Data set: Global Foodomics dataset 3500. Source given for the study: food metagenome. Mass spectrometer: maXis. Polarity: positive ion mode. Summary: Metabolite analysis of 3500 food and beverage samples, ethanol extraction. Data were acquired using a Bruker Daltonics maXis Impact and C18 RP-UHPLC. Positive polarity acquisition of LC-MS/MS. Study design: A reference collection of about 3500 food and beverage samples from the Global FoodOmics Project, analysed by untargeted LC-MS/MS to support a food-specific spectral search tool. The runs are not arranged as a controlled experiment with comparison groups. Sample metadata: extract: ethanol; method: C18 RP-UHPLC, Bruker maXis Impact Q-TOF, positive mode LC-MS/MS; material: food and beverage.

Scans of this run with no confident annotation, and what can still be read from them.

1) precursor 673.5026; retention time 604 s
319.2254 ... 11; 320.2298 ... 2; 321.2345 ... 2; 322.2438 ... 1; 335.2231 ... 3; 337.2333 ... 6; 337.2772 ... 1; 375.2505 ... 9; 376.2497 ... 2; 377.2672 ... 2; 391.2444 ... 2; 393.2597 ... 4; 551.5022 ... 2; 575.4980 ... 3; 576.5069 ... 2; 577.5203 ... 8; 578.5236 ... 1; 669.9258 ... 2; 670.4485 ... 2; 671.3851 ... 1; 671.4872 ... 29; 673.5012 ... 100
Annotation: Ion formula probably C39H70NaO7+. A better scan would help confirm this.

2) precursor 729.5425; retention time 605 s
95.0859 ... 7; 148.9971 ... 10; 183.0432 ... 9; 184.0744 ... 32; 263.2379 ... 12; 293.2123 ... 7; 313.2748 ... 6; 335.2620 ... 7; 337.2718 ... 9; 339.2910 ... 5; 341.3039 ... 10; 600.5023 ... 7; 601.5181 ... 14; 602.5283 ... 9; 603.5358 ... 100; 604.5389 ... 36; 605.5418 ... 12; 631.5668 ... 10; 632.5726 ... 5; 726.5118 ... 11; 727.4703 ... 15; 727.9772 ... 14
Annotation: Mass differences fit H3PO4 to 631.5668. Fragments with one fitting formula: 95.0859 C7H11+.

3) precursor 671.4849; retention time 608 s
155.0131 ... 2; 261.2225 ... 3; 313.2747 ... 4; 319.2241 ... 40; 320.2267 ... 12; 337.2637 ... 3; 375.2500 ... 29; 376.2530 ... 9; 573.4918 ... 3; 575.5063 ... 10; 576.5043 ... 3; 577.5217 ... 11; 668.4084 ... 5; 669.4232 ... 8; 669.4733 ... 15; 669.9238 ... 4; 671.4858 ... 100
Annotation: Ion formula probably C39H68NaO7+. This spectrum alone may not be enough to confirm it.

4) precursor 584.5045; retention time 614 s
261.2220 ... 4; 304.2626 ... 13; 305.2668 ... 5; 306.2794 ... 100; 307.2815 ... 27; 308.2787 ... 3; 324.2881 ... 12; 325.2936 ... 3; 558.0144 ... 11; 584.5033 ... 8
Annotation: C38H66NO3+; most likely C38H65NO3 as [M+H]+. No structure assigned. (p = 0.82).
Structure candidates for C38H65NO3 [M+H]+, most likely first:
  CCC=CCC=CCC=CCCCCCCCC(=O)NCCOC(=O)CCCCCCCC=CCC=CCCCCC (in silico) (0.11)
  none of these (0.89)
Peak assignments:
  584.5033 C38H66NO3+ precursor
  306.2794 C20H36NO+
  304.2626 C20H34NO+

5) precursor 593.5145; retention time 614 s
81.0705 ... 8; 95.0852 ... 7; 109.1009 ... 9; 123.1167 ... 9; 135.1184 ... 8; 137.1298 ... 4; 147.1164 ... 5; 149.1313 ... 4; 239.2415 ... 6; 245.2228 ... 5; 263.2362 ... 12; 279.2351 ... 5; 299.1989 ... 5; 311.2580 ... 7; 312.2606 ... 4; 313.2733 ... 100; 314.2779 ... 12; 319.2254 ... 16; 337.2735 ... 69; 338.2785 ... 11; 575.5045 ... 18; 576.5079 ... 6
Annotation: Ion formula probably C37H69O5+.
Peak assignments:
  575.5045 C37H67O4+
  337.2735 C21H37O3+
  313.2733 C19H37O3+
  311.2580 C19H35O3+
  263.2362 C18H31O+
  147.1164 C11H15+
  123.1167 C9H15+
  109.1009 C8H13+
  95.0852 C7H11+
  81.0705 C6H9+

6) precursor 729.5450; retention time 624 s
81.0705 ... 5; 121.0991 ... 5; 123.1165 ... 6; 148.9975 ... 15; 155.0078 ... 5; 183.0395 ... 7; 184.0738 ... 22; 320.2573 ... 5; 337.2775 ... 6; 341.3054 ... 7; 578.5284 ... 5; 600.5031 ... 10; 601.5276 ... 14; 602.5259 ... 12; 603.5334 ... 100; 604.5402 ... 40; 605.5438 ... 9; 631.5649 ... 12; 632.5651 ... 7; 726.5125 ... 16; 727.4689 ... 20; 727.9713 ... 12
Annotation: C41H78O8P+; most likely C41H77O8P as [M+H]+. No structure assigned. Likely class: Glycerophospholipids. (p = 0.95).
Structure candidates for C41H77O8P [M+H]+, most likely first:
  CCCCCC=CCC=CCCCCCCCC(=O)OC(COC(=O)CCCCCCCCCCCCCCCCC)COP(=O)(O)OCC (0.30)
  none of these (0.70)
Peak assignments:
  631.5649 C41H75O4+
  604.5402 C39H72O4+•
  603.5334 C39H71O4+
  602.5259 C39H70O4+•
  341.3054 C21H41O3+
  184.0738 C9H12O4+•
  123.1165 C9H15+
  81.0705 C6H9+

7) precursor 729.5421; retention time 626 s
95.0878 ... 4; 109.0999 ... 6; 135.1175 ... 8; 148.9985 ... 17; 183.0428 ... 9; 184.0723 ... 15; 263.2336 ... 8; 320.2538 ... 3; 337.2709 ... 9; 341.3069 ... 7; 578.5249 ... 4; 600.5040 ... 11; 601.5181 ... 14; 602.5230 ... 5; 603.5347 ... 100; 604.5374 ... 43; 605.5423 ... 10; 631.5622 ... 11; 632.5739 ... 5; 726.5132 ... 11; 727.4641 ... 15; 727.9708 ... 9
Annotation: C41H78O8P+; most likely C41H77O8P as [M+H]+. No structure assigned. Likely class: Glycerophospholipids. (p = 0.96).
Structure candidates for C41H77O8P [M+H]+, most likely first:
  CCCCCC=CCC=CCCCCCCCC(=O)OC(COC(=O)CCCCCCCCCCCCCCCCC)COP(=O)(O)OCC (0.30)
  none of these (0.70)
Peak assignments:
  603.5347 C39H71O4+
  601.5181 C39H69O4+
  184.0723 C9H12O4+•
  135.1175 C10H15+

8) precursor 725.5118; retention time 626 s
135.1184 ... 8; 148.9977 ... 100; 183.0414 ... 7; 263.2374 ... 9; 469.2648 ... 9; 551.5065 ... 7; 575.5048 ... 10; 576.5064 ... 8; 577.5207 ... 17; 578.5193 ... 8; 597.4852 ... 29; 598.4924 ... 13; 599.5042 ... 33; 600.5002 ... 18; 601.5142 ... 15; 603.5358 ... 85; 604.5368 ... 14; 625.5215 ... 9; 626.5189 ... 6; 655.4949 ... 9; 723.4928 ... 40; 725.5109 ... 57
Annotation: The ion is C41H74O8P+. A better scan would help confirm this.

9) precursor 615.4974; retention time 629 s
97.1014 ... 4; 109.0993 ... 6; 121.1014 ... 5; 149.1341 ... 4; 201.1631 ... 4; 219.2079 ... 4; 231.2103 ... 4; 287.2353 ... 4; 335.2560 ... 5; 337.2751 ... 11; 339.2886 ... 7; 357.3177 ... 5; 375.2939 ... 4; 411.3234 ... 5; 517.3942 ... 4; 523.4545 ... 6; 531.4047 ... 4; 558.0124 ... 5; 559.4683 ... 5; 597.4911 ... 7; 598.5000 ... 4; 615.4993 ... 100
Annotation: Ion formula probably C39H67O5+.

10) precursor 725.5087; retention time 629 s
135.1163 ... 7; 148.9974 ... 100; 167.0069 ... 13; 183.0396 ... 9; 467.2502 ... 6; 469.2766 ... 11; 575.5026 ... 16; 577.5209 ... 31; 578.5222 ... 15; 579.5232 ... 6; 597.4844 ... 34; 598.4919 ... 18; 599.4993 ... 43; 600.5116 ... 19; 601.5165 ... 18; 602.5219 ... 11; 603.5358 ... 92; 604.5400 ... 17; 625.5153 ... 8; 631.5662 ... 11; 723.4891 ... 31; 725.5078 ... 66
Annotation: C39H75NaO8P+; most likely C39H75O8P as [M+Na]+. No structure assigned.

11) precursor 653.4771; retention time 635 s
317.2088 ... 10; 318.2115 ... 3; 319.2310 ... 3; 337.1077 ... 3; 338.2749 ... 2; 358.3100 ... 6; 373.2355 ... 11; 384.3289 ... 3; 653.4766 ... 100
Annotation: Ion formula probably C39H66NaO6+.
Peak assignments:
  653.4766 C39H66NaO6+ precursor
  373.2355 C21H34NaO4+
  317.2088 C18H30NaO3+

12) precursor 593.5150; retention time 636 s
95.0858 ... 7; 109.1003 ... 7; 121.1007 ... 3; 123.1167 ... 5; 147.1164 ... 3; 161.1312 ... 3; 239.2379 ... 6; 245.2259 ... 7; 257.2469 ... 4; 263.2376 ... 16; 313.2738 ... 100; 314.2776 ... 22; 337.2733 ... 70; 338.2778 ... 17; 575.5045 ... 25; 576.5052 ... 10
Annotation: Ion formula probably C37H69O5+.
Peak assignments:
  575.5045 C37H67O4+
  337.2733 C21H37O3+
  313.2738 C19H37O3+
  263.2376 C18H31O+
  245.2259 C18H29+
  123.1167 C9H15+
  109.1003 C8H13+
  95.0858 C7H11+

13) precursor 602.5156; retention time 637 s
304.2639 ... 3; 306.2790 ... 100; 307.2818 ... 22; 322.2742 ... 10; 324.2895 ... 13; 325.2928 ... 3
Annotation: Candidate ion formulas, none certain: C38H68NO4+ (66% of fragment height). Under C38H68NO4+: peaks explained: 324.2895 C20H38NO2+, 322.2742 C20H36NO2+, 306.2790 C20H36NO+.

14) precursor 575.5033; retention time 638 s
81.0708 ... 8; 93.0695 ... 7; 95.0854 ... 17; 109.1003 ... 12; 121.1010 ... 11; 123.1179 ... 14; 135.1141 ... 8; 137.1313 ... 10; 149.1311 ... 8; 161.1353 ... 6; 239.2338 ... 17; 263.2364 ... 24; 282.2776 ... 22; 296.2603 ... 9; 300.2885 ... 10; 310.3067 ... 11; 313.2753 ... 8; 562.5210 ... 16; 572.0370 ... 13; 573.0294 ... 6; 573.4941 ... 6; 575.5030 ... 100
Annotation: Ion formula probably C37H67O4+. A better scan would help confirm this.

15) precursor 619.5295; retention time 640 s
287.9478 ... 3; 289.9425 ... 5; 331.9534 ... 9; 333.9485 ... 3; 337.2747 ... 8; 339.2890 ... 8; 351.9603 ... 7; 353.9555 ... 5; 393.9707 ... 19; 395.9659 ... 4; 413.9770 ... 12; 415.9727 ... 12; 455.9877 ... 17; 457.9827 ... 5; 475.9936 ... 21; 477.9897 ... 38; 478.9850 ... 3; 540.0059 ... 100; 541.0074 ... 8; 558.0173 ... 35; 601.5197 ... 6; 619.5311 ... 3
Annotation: The ion is C39H71O5+. Much of the strong signal is not assigned to this ion.

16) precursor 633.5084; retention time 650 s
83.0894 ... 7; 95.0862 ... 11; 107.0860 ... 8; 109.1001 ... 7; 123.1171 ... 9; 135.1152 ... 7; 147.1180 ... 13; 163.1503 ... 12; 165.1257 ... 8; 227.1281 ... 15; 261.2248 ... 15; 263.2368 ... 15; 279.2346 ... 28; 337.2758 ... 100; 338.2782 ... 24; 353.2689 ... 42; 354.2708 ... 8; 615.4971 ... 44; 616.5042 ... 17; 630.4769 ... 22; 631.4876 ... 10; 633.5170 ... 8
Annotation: The ion is C39H69O6+. A better scan would help confirm this.

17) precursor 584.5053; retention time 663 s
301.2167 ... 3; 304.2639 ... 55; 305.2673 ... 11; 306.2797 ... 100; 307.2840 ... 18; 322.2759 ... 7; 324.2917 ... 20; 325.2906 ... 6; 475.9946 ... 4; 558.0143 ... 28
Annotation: Candidate ion formulas, none certain: C38H66NO3+ (33% of fragment height).

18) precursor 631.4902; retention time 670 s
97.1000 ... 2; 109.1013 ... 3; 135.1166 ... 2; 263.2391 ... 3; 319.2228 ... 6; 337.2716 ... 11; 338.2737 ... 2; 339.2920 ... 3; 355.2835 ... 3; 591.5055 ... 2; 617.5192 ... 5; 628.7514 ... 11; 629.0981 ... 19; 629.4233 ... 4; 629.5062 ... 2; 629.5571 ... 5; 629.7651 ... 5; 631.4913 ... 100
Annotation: The ion is C37H68NaO6+. A better scan would help confirm this.

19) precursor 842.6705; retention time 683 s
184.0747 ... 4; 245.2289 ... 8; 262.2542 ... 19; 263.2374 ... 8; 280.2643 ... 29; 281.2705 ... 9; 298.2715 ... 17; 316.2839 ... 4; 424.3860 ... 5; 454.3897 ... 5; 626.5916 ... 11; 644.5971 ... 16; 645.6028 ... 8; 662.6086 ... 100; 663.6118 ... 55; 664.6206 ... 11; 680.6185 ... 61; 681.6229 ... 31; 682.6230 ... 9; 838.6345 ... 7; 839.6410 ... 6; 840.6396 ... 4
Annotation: A weak lead: HexCer 42:2;O4, C48H91NO10, [M+H]+. (p = 0.63).
Peak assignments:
  680.6185 C42H82NO5+
  662.6086 C42H80NO4+
  645.6028 C39H81O6+
  644.5971 C42H78NO3+
  454.3897 C27H52NO4+
  280.2643 C18H34NO+
  263.2374 C18H31O+

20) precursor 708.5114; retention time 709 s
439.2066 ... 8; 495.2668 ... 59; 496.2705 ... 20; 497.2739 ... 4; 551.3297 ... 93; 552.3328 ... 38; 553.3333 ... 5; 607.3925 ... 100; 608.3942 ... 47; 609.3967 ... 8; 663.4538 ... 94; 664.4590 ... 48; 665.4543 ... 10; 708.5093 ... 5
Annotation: Candidate ion formulas, none certain: C44H71NO4P+ (60% of fragment height). Mass differences fit C2H7N to 663.4538.

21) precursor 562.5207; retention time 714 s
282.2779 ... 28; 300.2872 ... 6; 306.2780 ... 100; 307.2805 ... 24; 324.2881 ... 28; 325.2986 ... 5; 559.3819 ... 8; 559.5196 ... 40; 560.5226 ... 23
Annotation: C36H68NO3+; most likely C36H67NO3 as [M+H]+. No structure assigned.

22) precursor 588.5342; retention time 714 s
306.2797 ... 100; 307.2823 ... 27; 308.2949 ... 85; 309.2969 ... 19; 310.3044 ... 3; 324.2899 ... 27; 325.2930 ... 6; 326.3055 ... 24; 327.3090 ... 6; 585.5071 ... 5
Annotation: C38H70NO3+; most likely C38H69NO3 as [M+H]+. No structure assigned. (p = 0.88).
Structure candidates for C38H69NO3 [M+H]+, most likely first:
  CCCCCC=CCC=CCCCCCCCC(=O)NCCOC(=O)CCCCCCCC=CCCCCCCCC (in silico) (0.19)
  none of these (0.81)
Peak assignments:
  326.3055 C20H40NO2+
  324.2899 C20H38NO2+
  308.2949 C20H38NO+
  306.2797 C20H36NO+
